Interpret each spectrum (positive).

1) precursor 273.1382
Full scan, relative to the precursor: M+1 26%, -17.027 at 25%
180.0814 999 C13H10N+ (loss of C6H7N)
167.0724 712 C12H9N+•
155.0270 302
143.1852 324
60.9785 312
Which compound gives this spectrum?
Ion formula C19H17N2+; adduct and structure open. A better scan would help confirm this. tR 1.7 min. Collision energy 50.
Structure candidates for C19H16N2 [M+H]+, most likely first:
  9-(2-pyridin-2-ylethyl)carbazole, c1ccc(CCn2c3ccccc3c3ccccc32)nc1, p=0.07
  9-(2-pyridin-4-ylethyl)carbazole, c1ccc2c(c1)c1ccccc1n2CCc1ccncc1, p=0.05
  none of these, p=0.88

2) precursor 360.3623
360.3630 665 C25H46N+ (precursor)
331.7083 345
325.2563 290
91.0545 999 C7H7+
58.0654 287 C3H8N+
Identity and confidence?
[M]+ of C25H46N; probably Cetalkonium, CCCCCCCCCCCCCCCC[N+](C)(C)Cc1ccccc1 or a near isomer. Class: Benzene and substituted derivatives. tR 1.8 min. Collision energy 50.
Structure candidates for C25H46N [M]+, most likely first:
  Cetalkonium, CCCCCCCCCCCCCCCC[N+](C)(C)Cc1ccccc1, p=0.48
  none of these, p=0.52

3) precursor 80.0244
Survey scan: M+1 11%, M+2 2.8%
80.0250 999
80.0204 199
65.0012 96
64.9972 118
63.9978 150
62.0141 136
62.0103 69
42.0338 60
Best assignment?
Ion formula C2H7OS+; adduct and structure open. What was isolated is the M+1 isotope of that ion. tR 1.7 min. Collision energy 50.

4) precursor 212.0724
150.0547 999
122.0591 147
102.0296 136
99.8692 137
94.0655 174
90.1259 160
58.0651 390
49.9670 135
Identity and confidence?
Low-mass fragments fit 58.0651 C3H8N+. Formula: undetermined. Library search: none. tR 1.8 min. Collision energy 50.

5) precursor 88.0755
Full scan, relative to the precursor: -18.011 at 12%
88.0757 999 C4H10NO+ (precursor)
70.0652 414 C4H8N+ (loss of H2O)
57.0700 111
46.0653 109 C2H8N+ (loss of C2H2O)
43.0178 233 C2H3O+ (loss of C2H7N)
What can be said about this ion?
C4H10NO+; most likely C4H9NO as [M+H]+. No structure assigned. tR 1.7 min. Collision energy 50.

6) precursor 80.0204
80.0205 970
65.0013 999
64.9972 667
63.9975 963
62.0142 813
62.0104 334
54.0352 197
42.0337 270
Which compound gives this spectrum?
Precursor loses H2O to 62.0104. Formula: undetermined. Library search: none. The spectrum may be mixed. tR 1.7 min. Collision energy 50.

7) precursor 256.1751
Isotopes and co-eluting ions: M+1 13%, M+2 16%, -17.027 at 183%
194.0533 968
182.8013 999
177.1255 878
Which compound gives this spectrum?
Tentative composition C10H26NO6+. This ion alone may not settle the call. Some main peaks are unassigned, so the spectrum may be mixed. tR 1.7 min. Collision energy 50.

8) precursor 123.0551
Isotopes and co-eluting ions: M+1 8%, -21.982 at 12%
123.0553 999 C6H7N2O+ (precursor)
111.0258 31
96.0442 44 C5H6NO+ (loss of HCN)
80.0494 154 C5H6N+ (loss of HNCO)
76.0943 46
Which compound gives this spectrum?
[M+H]+ of C6H6N2O; a weak lead is Isonicotinamide, NC(=O)c1ccncc1 or something close to it. tR 1.8 min. Collision energy 50.
Structure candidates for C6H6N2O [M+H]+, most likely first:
  Nicotinamide, NC(=O)c1cccnc1, p=0.30
  Isonicotinamide, NC(=O)c1ccncc1, p=0.30
  none of these, p=0.40

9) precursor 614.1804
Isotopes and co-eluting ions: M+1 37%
614.1808 999 C22H32N9O8S2+ (precursor)
572.1522 7
555.1677 645
496.1546 650 C18H26N9O4S2+
495.1468 397 C20H27N6O5S2+
494.1420 28
493.1342 9
483.1484 7
482.1380 19
481.1320 125 C19H25N6O5S2+
480.1240 57
479.1115 15
469.1303 16
468.1217 14
467.1174 14
466.1069 50
465.0995 22
454.1094 9
Identity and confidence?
Tentatively 5'-Methylthioinosine, CSCC1OC(n2cnc3c(=O)[nH]cnc32)C(O)C1O (C11H14N4O4S, [2M+NH4]+). This ion alone may not settle the call. tR 1.8 min. Collision energy 50.

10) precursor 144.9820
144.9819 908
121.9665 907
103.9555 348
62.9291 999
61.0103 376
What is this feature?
Reads as inorganic or metal-containing ion. tR 1.7 min. Collision energy 50.

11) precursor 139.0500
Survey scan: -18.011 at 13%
121.0396 999 C6H5N2O+ (loss of H2O)
93.0450 147 C5H5N2+ (loss of CH2O2)
70.0650 78
56.9882 74
What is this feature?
C6H7N2O2+; most likely C6H6N2O2 as [M+H]+. No structure assigned. tR 1.7 min. Collision energy 50.
Structure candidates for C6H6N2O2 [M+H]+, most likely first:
  Urocanic acid, O=C(O)C=Cc1cnc[nH]1, p=0.41
  2-aminonicotinic acid, Nc1ncccc1C(=O)O, p=0.06
  Nicoxamat, O=C(NO)c1cccnc1, p=0.04
  none of these, p=0.49

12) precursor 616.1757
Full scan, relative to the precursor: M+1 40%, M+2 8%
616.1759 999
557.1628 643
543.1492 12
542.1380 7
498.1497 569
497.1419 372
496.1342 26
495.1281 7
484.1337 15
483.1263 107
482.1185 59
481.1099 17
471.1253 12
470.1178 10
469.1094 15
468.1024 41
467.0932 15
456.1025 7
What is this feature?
Ranked ion formulas (unconfirmed): C24H36NNaO14P+, score 0.32. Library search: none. tR 1.8 min. Collision energy 50.

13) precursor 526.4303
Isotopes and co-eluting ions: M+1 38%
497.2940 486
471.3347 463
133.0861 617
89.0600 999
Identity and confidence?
Tentative composition C27H60NO8+. A better scan would help confirm this. tR 1.8 min. Collision energy 50.

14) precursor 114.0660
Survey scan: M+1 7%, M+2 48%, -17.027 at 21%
114.0659 999 C4H8N3O+ (precursor)
68.0494 64
44.0495 897 C2H6N+ (loss of C2H2N2O)
Which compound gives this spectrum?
C4H8N3O+; most likely C4H7N3O as [M+H]+. No structure assigned. tR 1.7 min. Collision energy 50.
Structure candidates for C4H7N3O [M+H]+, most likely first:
  Creatinine, CN1CC(=O)NC1=N, p=0.40
  none of these, p=0.60

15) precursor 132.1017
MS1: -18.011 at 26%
132.1026 122 C6H14NO2+ (precursor)
88.0756 65 C4H10NO+ (loss of C2H4O)
86.0964 999 C5H12N+ (loss of CH2O2)
72.0809 83 C4H10N+ (loss of C2H4O2)
44.0495 154 C2H6N+ (loss of C4H8O2)
Identity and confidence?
C6H14NO2+; most likely C6H13NO2 as [M+H]+. No structure assigned. Class: Carboxylic acids and derivatives. tR 1.8 min. Collision energy 50.
Structure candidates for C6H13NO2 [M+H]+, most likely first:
  Leucine, CC(C)CC(N)C(=O)O, p=0.11
  none of these, p=0.89

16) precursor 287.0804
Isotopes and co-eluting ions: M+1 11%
180.0807 662
177.0681 999 C7H14O3P+
97.0052 527 CH6O3P+
81.0698 285 C6H9+
63.0383 235
Annotation?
C9H21O6P2+; most likely C9H20O6P2 as [M+H]+. No structure assigned. tR 1.7 min. Collision energy 50.
Structure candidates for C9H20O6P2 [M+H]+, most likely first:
  CCC1(COP(C)(=O)OC)COP(C)(=O)OC1, p=0.40
  none of these, p=0.60

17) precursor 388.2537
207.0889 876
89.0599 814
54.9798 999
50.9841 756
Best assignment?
Tentative composition C16H38NO9+. A better scan would help confirm this. Some main peaks are unassigned, so the spectrum may be mixed. tR 1.8 min. Collision energy 50.

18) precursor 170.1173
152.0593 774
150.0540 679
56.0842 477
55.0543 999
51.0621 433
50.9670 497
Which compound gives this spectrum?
Ion formula C9H16NO2+; adduct and structure open. A better scan would help confirm this. Some main peaks are unassigned, so the spectrum may be mixed. The spectrum may be mixed. tR 1.7 min. Collision energy 50.

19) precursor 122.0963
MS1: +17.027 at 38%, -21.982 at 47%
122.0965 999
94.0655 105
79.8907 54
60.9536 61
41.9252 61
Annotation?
C8H12N+; most likely C8H11N as [M+H]+. No structure assigned. tR 1.8 min. Collision energy 50.

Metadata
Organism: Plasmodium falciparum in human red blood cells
Acquired on: Thermo Orbitrap Exploris 240
Sample: material: red blood cells; strain: PfD7-GFP; health: infected; treatment: vehicle (DMSO); time: 8 h; chromatography: HILIC; Atlantis Premier BEH Z-HILIC (100 x 2.1mm, 1.7um)
Dataset: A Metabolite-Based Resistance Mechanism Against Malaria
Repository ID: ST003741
